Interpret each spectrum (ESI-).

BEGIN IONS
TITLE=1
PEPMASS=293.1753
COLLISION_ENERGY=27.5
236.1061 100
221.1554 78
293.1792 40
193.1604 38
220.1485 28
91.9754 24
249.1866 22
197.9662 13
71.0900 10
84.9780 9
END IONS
[M-H]- of C17H26O4; probably CC(C)(C)C1=CC(O)(CCC(=O)O)C=C(C(C)(C)C)C1=O or a near isomer. Retention time: 3.9 min.
Annotated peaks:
293.1792 C17H25O4- precursor
249.1866 C16H25O2- (loss of CO2)
221.1554 C14H21O2- (loss of C3H4O2)
193.1604 C13H21O-
Possible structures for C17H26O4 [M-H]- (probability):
0.43 CC(C)(C)C1=CC(O)(CCC(=O)O)C=C(C(C)(C)C)C1=O
0.57 none of these

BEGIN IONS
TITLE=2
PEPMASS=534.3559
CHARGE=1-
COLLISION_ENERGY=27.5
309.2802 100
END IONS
C27H53NO7P-; most likely C27H54NO7P as [M-H]-. No structure assigned. Retention time: 3.9 min.
Annotated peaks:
309.2802 C20H37O2-
Possible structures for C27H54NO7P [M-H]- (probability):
0.13 CCCCCCCCC=CCCCCCCCCCC(=O)OCC(O)COP(=O)(O)OCCN(C)C (in silico)
0.04 CC(=CC(=O)OCC(O)COP(=O)(O)OCCN(C)C)CCCC(C)CCCC(C)CCCC(C)C (in silico)
0.83 none of these

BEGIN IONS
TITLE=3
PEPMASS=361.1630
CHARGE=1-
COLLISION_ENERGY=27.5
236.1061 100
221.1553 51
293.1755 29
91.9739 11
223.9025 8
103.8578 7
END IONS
[M-H+HCOONa]- of C17H26O4, probably CC(C)(C)C1=CC(O)(CCC(=O)O)C=C(C(C)(C)C)C1=O. Likely class: Prenol lipids. This ion alone may not settle the call. Retention time: 3.9 min.
Annotated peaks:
221.1553 C14H21O2- (piece *C1(O)C=C(C(C)(C)C)C(=O)C(C(C)(C)C)=C1)

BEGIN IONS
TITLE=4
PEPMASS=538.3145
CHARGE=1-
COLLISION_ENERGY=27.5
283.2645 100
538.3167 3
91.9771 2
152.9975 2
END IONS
C25H49NO9P-; most likely C25H50NO9P as [M-H]-. No structure assigned. A better scan would help confirm this. Retention time: 4.0 min.
Annotated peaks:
538.3167 C25H49NO9P- precursor
283.2645 C18H35O2-
Possible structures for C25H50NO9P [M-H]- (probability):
0.18 CCCCCCCCCCCCCCCCCC(=O)OCC(O)COP(=O)(O)OCC(N)C(=O)OC
0.04 CCCCCCCCCCCCCCCCCC(=O)OCC(COP(=O)(O)OCC(N)C(=O)O)OC
0.78 none of these

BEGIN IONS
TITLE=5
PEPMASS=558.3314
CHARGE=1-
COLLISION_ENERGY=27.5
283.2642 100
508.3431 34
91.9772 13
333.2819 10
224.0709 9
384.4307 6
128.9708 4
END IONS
Probably LPC 18:0, C26H54NO7P, as [M+Cl]-. Retention time: 4.0 min.
Annotated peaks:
283.2642 C18H35O2-

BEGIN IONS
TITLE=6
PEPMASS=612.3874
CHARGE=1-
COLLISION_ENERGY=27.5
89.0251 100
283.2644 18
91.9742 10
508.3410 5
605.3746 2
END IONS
Candidate ion formulas, none certain: C29H59NO10P- (87% of fragment height). Assuming C29H59NO10P-: peaks explained: 508.3410 C25H51NO7P-, 283.2644 C18H35O2-, 89.0251 C3H5O3-. Retention time: 4.1 min.

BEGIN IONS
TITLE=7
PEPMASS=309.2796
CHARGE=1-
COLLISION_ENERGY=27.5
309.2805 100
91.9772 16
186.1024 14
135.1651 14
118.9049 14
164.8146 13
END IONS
Ion formula probably C20H37O2-. Retention time: 4.1 min.

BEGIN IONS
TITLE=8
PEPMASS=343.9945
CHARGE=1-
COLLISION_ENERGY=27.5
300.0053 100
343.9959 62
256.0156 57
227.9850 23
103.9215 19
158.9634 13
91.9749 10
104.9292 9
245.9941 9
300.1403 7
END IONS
Losses from the precursor: CO2 to 300.0053. Candidate ion formulas, none certain: C8H12NO10P2- (63% of fragment height). Top candidate: [M-H]- of C8H13NO10P2. Assuming C8H12NO10P2-: fragments: 300.0053 C7H12NO8P2-, 256.0156 C6H12NO6P2-, 245.9941 C4H10NO7P2-, 227.9850 C4H8NO6P2-, 158.9634 CH5O5P2-. Retention time: 4.2 min.

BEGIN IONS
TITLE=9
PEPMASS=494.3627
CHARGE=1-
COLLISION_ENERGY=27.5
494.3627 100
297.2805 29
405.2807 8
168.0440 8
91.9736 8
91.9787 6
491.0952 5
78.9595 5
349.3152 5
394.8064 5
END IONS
Ion formula probably C25H53NO6P-. Retention time: 4.5 min.
Annotated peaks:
494.3627 C25H53NO6P- precursor
405.2807 C21H42O5P- (loss of C4H11NO)
349.3152 C23H41O2-
297.2805 C19H37O2-
168.0440 C4H11NO4P-
78.9595 O3P-
Possible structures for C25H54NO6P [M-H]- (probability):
0.16 CCCCCCCCCCCCCCCCCCOCC(O)COP(=O)(O)OCCN(C)C
0.84 none of these

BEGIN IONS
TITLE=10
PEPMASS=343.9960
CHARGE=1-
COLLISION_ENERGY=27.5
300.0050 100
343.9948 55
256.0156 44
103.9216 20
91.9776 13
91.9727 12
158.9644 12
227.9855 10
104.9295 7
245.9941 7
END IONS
Candidate ion formulas, none certain: C7H11N3O9PS- (70% of fragment height). Retention time: 4.6 min.

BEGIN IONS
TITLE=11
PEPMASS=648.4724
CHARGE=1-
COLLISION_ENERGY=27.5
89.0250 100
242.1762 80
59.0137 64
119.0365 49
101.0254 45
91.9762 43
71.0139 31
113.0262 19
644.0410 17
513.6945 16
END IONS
Fragments with one fitting formula: 101.0254 C4H5O3-, 89.0250 C3H5O3-, 71.0139 C3H3O2-, 59.0137 C2H3O2-. Candidate ion formulas, none certain: C34H66NO10- (72% of fragment height). Retention time: 4.7 min.

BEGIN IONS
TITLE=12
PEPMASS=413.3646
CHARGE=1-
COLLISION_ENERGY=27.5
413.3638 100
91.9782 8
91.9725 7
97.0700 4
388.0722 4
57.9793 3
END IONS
Ion formula probably C25H49O4-. Retention time: 4.8 min.

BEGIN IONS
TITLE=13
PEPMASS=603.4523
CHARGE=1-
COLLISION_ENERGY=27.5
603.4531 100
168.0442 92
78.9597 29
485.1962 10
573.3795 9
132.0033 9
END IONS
C32H64N2O6P-; most likely C32H65N2O6P as [M-H]-. No structure assigned. Retention time: 4.8 min.
Annotated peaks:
603.4531 C32H64N2O6P- precursor
168.0442 C4H11NO4P-
78.9597 O3P-
Possible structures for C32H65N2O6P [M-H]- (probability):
0.27 CCCCCCCCCCCCCCC=CC(O)C(NC(=O)CCCCCCCCC)OP(=O)(O)OCCN(C)C
0.73 none of these

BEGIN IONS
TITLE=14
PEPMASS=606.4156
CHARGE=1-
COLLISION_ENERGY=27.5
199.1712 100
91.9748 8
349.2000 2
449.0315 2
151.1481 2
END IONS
Probably PE 26:0, C31H62NO8P, as [M-H]-. Retention time: 4.9 min.
Annotated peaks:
199.1712 C12H23O2-

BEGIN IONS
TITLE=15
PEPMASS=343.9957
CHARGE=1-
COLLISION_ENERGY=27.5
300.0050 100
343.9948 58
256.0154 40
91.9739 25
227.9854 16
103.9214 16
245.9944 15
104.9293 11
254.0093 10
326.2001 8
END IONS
Candidate ion formulas, none certain: C7H11N3O9PS- (69% of fragment height). Top candidate: [M-H]- of C7H12N3O9PS. Assuming C7H11N3O9PS-: peaks explained: 300.0050 C6H11N3O7PS-, 227.9854 C3H7N3O5PS-. Retention time: 4.9 min.

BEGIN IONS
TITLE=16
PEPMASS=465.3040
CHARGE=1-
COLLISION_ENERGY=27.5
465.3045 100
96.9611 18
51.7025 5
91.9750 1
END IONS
[M-H]- of C27H46O4S; probably cholesterol sulfate, CC(C)CCCC(C)C1CCC2C3CC=C4CC(OS(=O)(=O)O)CCC4(C)C3CCC12C or a near isomer. Retention time: 5.0 min.
Annotated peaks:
465.3045 C27H45O4S- precursor
96.9611 HO4S-
Possible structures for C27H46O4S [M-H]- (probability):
0.41 cholesterol sulfate, CC(C)CCCC(C)C1CCC2C3CC=C4CC(OS(=O)(=O)O)CCC4(C)C3CCC12C
0.05 CC(CCC(C)(C)C)C1CCC2C3CC=C4CC(OS(=O)(=O)O)CCC4(C)C3CCC12C
0.54 none of these

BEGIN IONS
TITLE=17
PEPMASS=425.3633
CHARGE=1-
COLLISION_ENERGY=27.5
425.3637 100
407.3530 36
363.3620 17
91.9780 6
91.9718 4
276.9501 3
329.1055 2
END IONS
A weak lead: FA 26:1;O2, C26H50O4, [M-H]-. Retention time: 5.0 min.
Annotated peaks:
425.3637 C26H49O4- precursor
407.3530 C26H47O3- (loss of H2O)
363.3620 C25H47O- (loss of CH2O3)

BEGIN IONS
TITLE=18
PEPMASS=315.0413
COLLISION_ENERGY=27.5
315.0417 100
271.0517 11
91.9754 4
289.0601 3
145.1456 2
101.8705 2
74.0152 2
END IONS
Losses from the precursor: CO2 to 271.0517. Candidate ion formulas, none certain: C10H11N4O6S- (59% of fragment height). Retention time: 5.1 min.

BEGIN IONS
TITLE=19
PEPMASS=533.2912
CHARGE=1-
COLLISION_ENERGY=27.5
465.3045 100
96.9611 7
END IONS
[M-H+HCOONa]- of C27H46O4S; probably cholesterol sulfate, CC(C)CCCC(C)C1CCC2C3CC=C4CC(OS(=O)(=O)O)CCC4(C)C3CCC12C or a near isomer. This ion alone may not settle the call. Retention time: 5.1 min.
Annotated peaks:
96.9611 HO4S-

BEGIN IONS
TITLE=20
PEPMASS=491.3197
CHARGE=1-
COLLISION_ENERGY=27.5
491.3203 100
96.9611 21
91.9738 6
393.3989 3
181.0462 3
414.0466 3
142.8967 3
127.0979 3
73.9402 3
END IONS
Ion formula probably C29H47O4S-. Retention time: 5.1 min.
Annotated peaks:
491.3203 C29H47O4S- precursor
96.9611 HO4S-
Possible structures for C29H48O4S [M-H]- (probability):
0.17 C=C(C)C(C)C(C)CC(C)C1CCC2C3CC=C4CC(OS(=O)(=O)O)CCC4(C)C3CCC12C
0.07 Hymenosulfate, CC(=CC(C)C1CCC2C3CC=C4CC(OS(=O)(=O)O)CCC4(C)C3CCC12C)C(C)C(C)C
0.05 CCC(C=CC(C)C1CCC2C3CC=C4CC(OS(=O)(=O)O)CCC4(C)C3CCC12C)C(C)C
0.71 none of these

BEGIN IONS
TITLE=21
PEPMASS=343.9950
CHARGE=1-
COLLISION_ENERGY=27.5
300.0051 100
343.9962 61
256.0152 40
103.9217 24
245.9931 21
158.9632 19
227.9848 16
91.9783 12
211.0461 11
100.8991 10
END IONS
Losses from the precursor: CO2 to 300.0051. Candidate ion formulas, none certain: C7H11N3O9PS- (82% of fragment height). Retention time: 5.3 min.

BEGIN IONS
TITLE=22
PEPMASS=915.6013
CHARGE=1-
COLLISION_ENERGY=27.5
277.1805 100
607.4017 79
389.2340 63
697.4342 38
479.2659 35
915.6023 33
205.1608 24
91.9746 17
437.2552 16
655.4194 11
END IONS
[M-H]- of C56H84O10; a weak lead is CC(C)(C)c1cc(CCC(=O)OCC(CO)(COC(=O)CCc2cc(C(C)(C)C)c(O)c(C(C)(C)C)c2)COC(=O)CCc2cc(C(C)(C)C)c(O)c(C(C)(C)C)c2)cc(C(C)(C)C)c1O or something close to it. Retention time: 5.3 min.
Annotated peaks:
915.6023 C56H83O10- precursor
697.4342 C41H61O9-
655.4194 C39H59O8-
607.4017 C38H55O6-
479.2659 C26H39O8-
437.2552 C24H37O7-
389.2340 C23H33O5-
277.1805 C17H25O3-
205.1608 C14H21O-
Possible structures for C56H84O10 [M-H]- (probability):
0.36 CC(C)(C)c1cc(CCC(=O)OCC(CO)(COC(=O)CCc2cc(C(C)(C)C)c(O)c(C(C)(C)C)c2)COC(=O)CCc2cc(C(C)(C)C)c(O)c(C(C)(C)C)c2)cc(C(C)(C)C)c1O
0.64 none of these

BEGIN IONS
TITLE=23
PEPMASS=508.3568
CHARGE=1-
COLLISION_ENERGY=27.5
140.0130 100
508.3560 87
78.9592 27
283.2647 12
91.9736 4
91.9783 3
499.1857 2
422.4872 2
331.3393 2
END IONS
[M-H]- of C29H52NO4P; best candidate, uncertain: CC(C)CCCC(C)C1CCC2C3CC=C4CC(OP(=O)(O)OCCN)CCC4(C)C3CCC12C. Retention time: 5.3 min.
Annotated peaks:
508.3560 C29H51NO4P- precursor
140.0130 C2H7NO4P-
78.9592 O3P-
Possible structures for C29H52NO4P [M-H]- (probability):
0.56 CC(C)CCCC(C)C1CCC2C3CC=C4CC(OP(=O)(O)OCCN)CCC4(C)C3CCC12C
0.44 none of these

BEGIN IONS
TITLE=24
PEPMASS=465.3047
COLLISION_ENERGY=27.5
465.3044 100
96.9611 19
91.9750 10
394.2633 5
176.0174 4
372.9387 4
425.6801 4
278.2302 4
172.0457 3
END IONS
[M-H]- of C27H46O4S; a weak lead is cholesterol sulfate, CC(C)CCCC(C)C1CCC2C3CC=C4CC(OS(=O)(=O)O)CCC4(C)C3CCC12C or something close to it. Retention time: 5.4 min.

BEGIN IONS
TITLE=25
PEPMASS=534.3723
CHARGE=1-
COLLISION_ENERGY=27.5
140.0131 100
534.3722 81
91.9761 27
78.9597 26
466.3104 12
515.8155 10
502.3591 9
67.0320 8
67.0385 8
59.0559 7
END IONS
Losses from the precursor: C5H8 to 466.3104. Candidate ion formulas, none certain: C31H53NO4P- (64% of fragment height). Retention time: 5.4 min.

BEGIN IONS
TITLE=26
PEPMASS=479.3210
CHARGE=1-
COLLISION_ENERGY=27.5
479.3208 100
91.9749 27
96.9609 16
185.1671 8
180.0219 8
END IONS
Ion formula probably C28H47O4S-. Retention time: 5.4 min.

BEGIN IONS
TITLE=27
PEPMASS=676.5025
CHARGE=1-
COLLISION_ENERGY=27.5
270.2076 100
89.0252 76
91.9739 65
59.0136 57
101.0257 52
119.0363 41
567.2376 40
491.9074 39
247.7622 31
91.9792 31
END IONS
Fragments with one fitting formula: 89.0252 C3H5O3-, 59.0136 C2H3O2-. Retention time: 5.5 min.

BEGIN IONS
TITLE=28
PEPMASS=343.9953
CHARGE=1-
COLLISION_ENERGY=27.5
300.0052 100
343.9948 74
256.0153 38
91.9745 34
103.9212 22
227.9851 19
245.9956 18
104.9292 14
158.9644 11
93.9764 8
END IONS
Losses from the precursor: CO2 to 300.0052. Candidate ion formulas, none certain: C7H11N3O9PS- (70% of fragment height). Retention time: 5.6 min.

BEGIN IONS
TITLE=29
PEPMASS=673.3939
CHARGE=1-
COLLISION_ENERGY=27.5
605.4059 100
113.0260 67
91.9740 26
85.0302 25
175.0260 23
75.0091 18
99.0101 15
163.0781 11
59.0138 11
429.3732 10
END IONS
Ion formula probably C36H58NaO10-. This ion alone may not settle the call. Retention time: 5.7 min.
Annotated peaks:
175.0260 C6H7O6-
163.0781 C10H11O2-
113.0260 C5H5O3-
99.0101 C4H3O3-
85.0302 C4H5O2-
75.0091 C2H3O3-
59.0138 C2H3O2-

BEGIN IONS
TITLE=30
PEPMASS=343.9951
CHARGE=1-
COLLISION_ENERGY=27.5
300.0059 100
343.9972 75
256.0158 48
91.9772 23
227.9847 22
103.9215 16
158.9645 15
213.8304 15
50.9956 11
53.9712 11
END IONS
Losses from the precursor: CO2 to 300.0059. Candidate ion formulas, none certain: C7H11N3O9PS- (68% of fragment height). Retention time: 6.0 min.

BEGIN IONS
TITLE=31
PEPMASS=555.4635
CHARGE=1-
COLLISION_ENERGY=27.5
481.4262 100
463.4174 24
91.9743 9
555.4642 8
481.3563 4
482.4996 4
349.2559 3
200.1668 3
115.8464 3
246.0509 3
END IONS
Candidate ion formulas, none certain: C33H63O6- (53% of fragment height); C34H59N4O2- (55% of fragment height). Top candidate: [M-H]- of C33H64O6. Assuming C33H63O6-: fragments: 481.4262 C30H57O4-, 463.4174 C30H55O3-. Retention time: 6.3 min.

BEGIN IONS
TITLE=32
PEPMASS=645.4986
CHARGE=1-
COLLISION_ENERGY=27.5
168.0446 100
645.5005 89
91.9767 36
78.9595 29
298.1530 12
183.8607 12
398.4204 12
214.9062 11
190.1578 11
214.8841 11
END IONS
C35H70N2O6P-; most likely C35H71N2O6P as [M-H]-. No structure assigned. Retention time: 6.3 min.
Annotated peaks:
645.5005 C35H70N2O6P- precursor
168.0446 C4H11NO4P-
78.9595 O3P-

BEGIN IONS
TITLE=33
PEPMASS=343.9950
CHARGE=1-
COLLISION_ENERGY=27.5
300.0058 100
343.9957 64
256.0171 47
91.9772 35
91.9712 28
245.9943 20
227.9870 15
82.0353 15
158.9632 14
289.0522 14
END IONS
Losses from the precursor: CO2 to 300.0058. Retention time: 6.4 min.

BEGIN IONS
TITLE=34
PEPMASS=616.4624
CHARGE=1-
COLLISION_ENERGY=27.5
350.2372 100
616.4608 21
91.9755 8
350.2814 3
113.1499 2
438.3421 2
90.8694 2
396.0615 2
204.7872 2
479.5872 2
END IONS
Candidate ion formulas, none certain: C34H66NO6S- (64% of fragment height); C37H62NO6- (64% of fragment height). Retention time: 6.5 min.

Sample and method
Organism: Mus musculus
Acquired on: Thermo Q Exactive Orbitrap
Treatment: dimethyl fumarate
Material: blood plasma
Medium: linoleic acid-enriched diet
This injection: chromatography: Reversed phase; Thermo Acclaim C30 (150 x 2.1mm,3um); diet: LA; sample source: Plasma
Dataset: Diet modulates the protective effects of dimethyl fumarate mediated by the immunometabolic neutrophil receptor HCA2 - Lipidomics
